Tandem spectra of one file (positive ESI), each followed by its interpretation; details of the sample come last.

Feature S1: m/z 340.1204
81.070 8% C6H9+
93.070 3%
95.086 5% C7H11+
107.086 10% C8H11+
111.055 6% C5H7N2O+
121.101 5%
163.148 80%
253.084 3%
263.073 7% C15H8FN4+ loss of C2H7NO2
277.216 3%
280.076 2%
281.083 100% C15H10FN4O+ loss of C2H5NO
297.159 3%
299.094 87% C15H12FN4O2+ loss of C2H3N
305.211 14%
322.109 4% C17H13FN5O+ loss of H2O
322.237 10%
340.120 4% precursor
Identity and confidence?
Best ion formula, uncertain: C17H15FN5O2+. (p = 0.58). Observed at 356 s.

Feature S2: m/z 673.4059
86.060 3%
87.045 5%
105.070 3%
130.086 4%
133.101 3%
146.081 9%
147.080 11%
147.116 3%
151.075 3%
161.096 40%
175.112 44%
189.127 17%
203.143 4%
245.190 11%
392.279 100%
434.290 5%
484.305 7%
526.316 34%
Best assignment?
Low-mass fragments fit 146.081 C6H12NO3+, 87.045 C4H7O2+. Ranked ion formulas (unconfirmed): C37H57N2O9+ (100% of fragment height). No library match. Observed at 359 s.

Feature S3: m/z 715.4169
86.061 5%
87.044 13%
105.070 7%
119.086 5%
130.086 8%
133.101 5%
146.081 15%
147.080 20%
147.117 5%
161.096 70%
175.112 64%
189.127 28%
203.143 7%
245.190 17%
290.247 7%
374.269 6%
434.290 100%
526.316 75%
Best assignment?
Low-mass fragments fit 146.081 C6H12NO3+, 119.086 C9H11+, 105.070 C8H9+, 87.044 C4H7O2+. Formula: undetermined. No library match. Observed at 368 s.

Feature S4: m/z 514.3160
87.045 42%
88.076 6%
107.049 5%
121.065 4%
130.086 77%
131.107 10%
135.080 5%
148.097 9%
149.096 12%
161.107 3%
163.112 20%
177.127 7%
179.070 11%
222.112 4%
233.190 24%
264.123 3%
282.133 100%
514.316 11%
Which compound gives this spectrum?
Ranked ion formulas (unconfirmed): C30H44NO6+ (98% of fragment height). Assuming C30H44NO6+: fragments: 282.133 C14H20NO5+, 233.190 C16H25O+, 179.070 C10H11O3+, 177.127 C12H17O+, 163.112 C11H15O+, 149.096 C10H13O+, 148.097 C6H14NO3+, 135.080 C9H11O+, 131.107 C7H15O2+, 130.086 C6H12NO2+, 121.065 C8H9O+, 107.049 C7H7O+, 88.076 C4H10NO+, 87.045 C4H7O2+. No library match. Observed at 369 s.

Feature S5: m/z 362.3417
121.065 5% C8H9O+
128.143 3%
130.159 100% C8H20N+
135.080 6% C9H11O+
144.044 3%
149.096 22% C10H13O+
163.112 22% C11H15O+
177.127 8% C12H17O+
233.190 37% C16H25O+
362.341 84% precursor
What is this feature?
Ion C24H44NO+, likely [M+H]+ of C24H43NO; structure open. (p = 0.87). Observed at 370 s.

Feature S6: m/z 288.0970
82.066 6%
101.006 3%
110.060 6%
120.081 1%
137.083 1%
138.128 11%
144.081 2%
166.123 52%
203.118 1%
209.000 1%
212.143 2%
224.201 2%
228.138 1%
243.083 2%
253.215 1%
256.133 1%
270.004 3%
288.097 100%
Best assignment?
Low-mass fragments fit 110.060 C6H8NO+, 82.066 C5H8N+. Formula: undetermined. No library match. Observed at 371 s.

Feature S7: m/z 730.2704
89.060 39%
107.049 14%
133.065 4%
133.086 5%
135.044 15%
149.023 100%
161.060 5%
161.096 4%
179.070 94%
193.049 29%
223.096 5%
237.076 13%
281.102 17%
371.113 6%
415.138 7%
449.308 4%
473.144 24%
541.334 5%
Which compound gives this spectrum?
Ranked ion formulas (unconfirmed): C28H48N3O17S+ (100% of fragment height); C36H44NO15+ (95% of fragment height). The first would be C28H47N3O17S as [M+H]+. Assuming C28H48N3O17S+: assigned ions: 473.144 C16H29N2O12S+, 415.138 C14H27N2O10S+, 281.102 C14H17O6+, 237.076 C12H13O5+, 223.096 C12H15O4+, 193.049 C10H9O4+, 179.070 C10H11O3+, 161.096 C11H13O+, 161.060 C10H9O2+, 149.023 C8H5O3+, 135.044 C8H7O2+, 133.086 C6H13O3+, 107.049 C7H7O+, 89.060 C4H9O2+. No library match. Observed at 372 s.

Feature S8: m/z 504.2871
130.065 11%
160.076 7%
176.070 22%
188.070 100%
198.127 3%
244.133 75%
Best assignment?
Low-mass fragments fit 130.065 C9H8N+. Ranked ion formulas (unconfirmed): C28H43NO5P+ (96% of fragment height). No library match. Observed at 373 s.

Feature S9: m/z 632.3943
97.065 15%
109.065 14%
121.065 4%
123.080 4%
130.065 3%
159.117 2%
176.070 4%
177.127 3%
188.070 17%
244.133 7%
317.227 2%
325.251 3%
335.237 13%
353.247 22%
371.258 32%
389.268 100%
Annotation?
Low-mass fragments fit 109.065 C7H9O+, 97.065 C6H9O+. Ranked ion formulas (unconfirmed): C39H54NO6+ (100% of fragment height). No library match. Observed at 374 s.

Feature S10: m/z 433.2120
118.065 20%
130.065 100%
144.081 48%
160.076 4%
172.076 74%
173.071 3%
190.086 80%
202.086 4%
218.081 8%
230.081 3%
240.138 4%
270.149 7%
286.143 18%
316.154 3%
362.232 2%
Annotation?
Ranked ion formulas (unconfirmed): C26H29N2O4+ (98% of fragment height); C18H33N4O6S+ (98% of fragment height). The first would be C26H28N2O4 as [M+H]+. Assuming C26H29N2O4+: assigned ions: 286.143 C17H20NO3+, 270.149 C17H20NO2+, 218.081 C12H12NO3+, 202.086 C12H12NO2+, 190.086 C11H12NO2+, 172.076 C11H10NO+, 144.081 C10H10N+, 130.065 C9H8N+, 118.065 C8H8N+. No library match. Observed at 375 s.

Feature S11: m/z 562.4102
83.050 11% C5H7O+
87.045 24% C4H7O2+
88.076 22% C4H10NO+
139.015 13%
148.097 100% C6H14NO3+
162.128 18% C11H16N+
175.112 14% C12H15O+
231.138 20% C15H19O2+
245.154 11% C16H21O2+
247.205 14% C17H27O+
287.237 19% C20H31O+
289.179 9% C18H25O3+
313.252 23% C22H33O+
315.232 34% C21H31O2+
395.314 9% C24H43O4+
397.309 7% C27H41O2+
415.320 51% C27H43O3+
562.407 17% precursor
Annotation?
Best ion formula, uncertain: C33H56NO6+. (p = 0.58). Observed at 391 s.

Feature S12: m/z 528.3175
85.102 17% C6H13+
87.045 18% C4H7O2+
89.060 60% C4H9O2+
99.081 19% C6H11O+
113.060 18% C6H9O2+
115.076 42% C6H11O2+
117.091 40% C6H13O2+
123.021 30%
133.086 42% C6H13O3+
145.104 15%
149.023 65% C8H5O3+
173.117 50% C9H17O3+
175.133 19% C9H19O3+
220.997 19%
229.180 100% C13H25O3+
231.158 16%
377.196 19%
465.248 15% C25H37O8+ loss of C2H9NO
Which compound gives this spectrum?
Best ion formula, uncertain: C27H46NO9+. The call may need more than this one scan. (p = 0.52). Observed at 393 s.

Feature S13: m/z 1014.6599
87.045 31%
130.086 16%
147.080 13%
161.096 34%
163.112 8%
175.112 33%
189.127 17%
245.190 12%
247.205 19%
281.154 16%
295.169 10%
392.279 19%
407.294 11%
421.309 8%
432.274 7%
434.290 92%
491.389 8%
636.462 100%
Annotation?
Low-mass fragments fit 87.045 C4H7O2+. Formula: undetermined. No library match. Observed at 395 s.

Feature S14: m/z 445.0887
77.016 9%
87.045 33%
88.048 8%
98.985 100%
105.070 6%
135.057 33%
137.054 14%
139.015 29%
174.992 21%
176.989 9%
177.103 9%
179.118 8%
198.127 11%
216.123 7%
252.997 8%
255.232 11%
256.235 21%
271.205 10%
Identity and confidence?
Low-mass fragments fit 105.070 C8H9+, 87.045 C4H7O2+. Formula: undetermined. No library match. Observed at 396 s.

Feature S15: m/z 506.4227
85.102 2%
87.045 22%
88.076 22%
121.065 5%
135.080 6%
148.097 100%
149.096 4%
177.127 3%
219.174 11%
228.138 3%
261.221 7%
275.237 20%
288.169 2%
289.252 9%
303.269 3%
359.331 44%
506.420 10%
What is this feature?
Low-mass fragments fit 148.097 C6H14NO3+, 88.076 C4H10NO+, 87.045 C4H7O2+. Ranked ion formulas (unconfirmed): C31H56NO4+ (95% of fragment height). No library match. Observed at 405 s.

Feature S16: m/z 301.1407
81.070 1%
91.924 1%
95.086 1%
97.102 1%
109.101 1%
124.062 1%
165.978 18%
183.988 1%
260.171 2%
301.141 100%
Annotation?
Best ion formula, uncertain: C13H21N2O6+. The call may need more than this one scan. Observed at 410 s.

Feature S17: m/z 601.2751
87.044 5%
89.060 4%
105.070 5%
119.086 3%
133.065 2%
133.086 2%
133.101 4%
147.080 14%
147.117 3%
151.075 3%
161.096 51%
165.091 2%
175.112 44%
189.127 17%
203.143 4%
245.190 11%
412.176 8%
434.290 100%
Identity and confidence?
Low-mass fragments fit 105.070 C8H9+, 87.044 C4H7O2+. Ranked ion formulas (unconfirmed): C31H41N2O10+ (100% of fragment height). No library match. Observed at 428 s.

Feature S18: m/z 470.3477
85.102 27% C6H13+
89.060 100%
97.102 7% C7H13+
99.117 5% C7H15+
107.049 15% C7H7O+
107.070 6% C4H11O3+
111.117 5% C8H15+
117.091 4%
133.086 31%
135.044 5% C8H7O2+
151.096 70% C6H15O4+
169.195 5% C12H25+
179.070 89% C10H11O3+
213.221 5% C14H29O+
241.079 9%
301.273 9% C18H37O3+
319.284 35% C18H39O4+
391.117 13%
What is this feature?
Best ion formula, uncertain: C26H48NO6+. (p = 0.70). Observed at 434 s.

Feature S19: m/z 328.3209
81.070 9% C6H9+
83.086 6% C6H11+
85.102 11% C6H13+
95.086 13% C7H11+
97.102 7% C7H13+
98.985 6%
109.101 7% C8H13+
111.117 3% C8H15+
123.117 3% C9H15+
137.132 2%
267.268 1%
310.310 20% C20H40NO+ loss of H2O
311.294 64% C20H39O2+ loss of NH3
328.321 100% precursor
What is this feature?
[M+H]+ of C20H41NO2; probably NAE 18:0, CCCCCCCCCCCCCCCCCC(=O)NCCO or a near isomer. Likely class: Organonitrogen compounds. (p = 0.82). Observed at 442 s.
Possible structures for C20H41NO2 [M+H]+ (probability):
  NAE 18:0, CCCCCCCCCCCCCCCCCC(=O)NCCO (0.82)
  not listed (0.18)

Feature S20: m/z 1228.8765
83.086 4% C6H11+
85.102 12% C6H13+
87.045 20% C4H7O2+
89.060 100% C4H9O2+
97.102 8% C7H13+
107.070 2%
113.060 3%
117.091 13% C6H13O2+
130.087 3%
131.070 4%
133.086 43% C6H13O3+
175.097 3%
177.112 12% C8H17O4+
304.689 3%
418.754 2%
Best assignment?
Ion C60H126NO23+, likely [M+NH4]+ of C60H122O23; structure open. (p = 0.74). Observed at 447 s.
Possible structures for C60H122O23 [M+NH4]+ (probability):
  CCCCCCCCCCCCCCCCOCCOCCOCCOCCOCCOCCOCCOCCOCCOCCOCCOCCOCCOCCOCCOCCOCCOCCOCCOCCOCCOCCO (0.34)
  CCCCCCCCCCCCCCC(C)OCCOCCOCCOCCOCCOCCOCCOCCOCCOCCOCCOCCOCCOCCOCCOCCOCCOCCOCCOCCOCCOCCO (in silico) (0.03)
  not listed (0.63)

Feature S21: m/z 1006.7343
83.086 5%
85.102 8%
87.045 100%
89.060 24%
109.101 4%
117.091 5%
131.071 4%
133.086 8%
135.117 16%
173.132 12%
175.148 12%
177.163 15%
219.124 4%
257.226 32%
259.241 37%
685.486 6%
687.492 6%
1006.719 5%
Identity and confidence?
Low-mass fragments fit 173.132 C13H17+, 135.117 C10H15+, 89.060 C4H9O2+, 87.045 C4H7O2+, 85.102 C6H13+. Possible markers: 89.060 (polyethylene glycol unit). Formula: undetermined. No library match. Observed at 465 s.

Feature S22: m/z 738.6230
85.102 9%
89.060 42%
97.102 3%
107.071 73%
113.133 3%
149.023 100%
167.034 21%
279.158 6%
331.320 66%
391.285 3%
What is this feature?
Low-mass fragments fit 107.071 C4H11O3+, 89.060 C4H9O2+, 85.102 C6H13+. Possible markers: 89.060 (polyethylene glycol unit). Formula: undetermined. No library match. Observed at 467 s.

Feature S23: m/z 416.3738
83.050 8% C5H7O+
83.086 5% C6H11+
85.102 32% C6H13+
91.924 2%
97.102 10% C7H13+
101.060 60% C5H9O2+
111.044 86% C6H7O2+
111.118 5% C8H15+
127.149 4%
129.055 100% C6H9O3+
147.065 59% C6H11O4+
255.196 45%
273.205 8% C15H29O4+
371.335 11%
399.349 5% C24H47O4+ loss of NH3
Best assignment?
Ion C24H50NO4+, likely [M+NH4]+ of C24H46O4; structure open. Likely class: Fatty Acyls. (p = 0.98). Observed at 501 s.
Possible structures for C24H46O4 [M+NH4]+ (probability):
  bis(7-methyloctyl) hexanedioate, CC(C)CCCCCCOC(=O)CCCCC(=O)OCCCCCCC(C)C (0.10)
  dinonyl hexanedioate, CCCCCCCCCOC(=O)CCCCC(=O)OCCCCCCCCC (0.04)
  not listed (0.86)

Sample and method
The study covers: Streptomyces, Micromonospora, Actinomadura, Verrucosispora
Mass spectrometer: Q Exactive
Preparation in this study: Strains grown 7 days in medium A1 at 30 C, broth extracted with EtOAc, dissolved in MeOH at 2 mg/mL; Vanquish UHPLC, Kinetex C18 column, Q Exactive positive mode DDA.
Time: 7 days
Strain: PTE-023
Method: Q Exactive, C18, positive mode
Material: bacterial culture crude extract
Medium: medium A1
Extract: ethyl acetate
Project: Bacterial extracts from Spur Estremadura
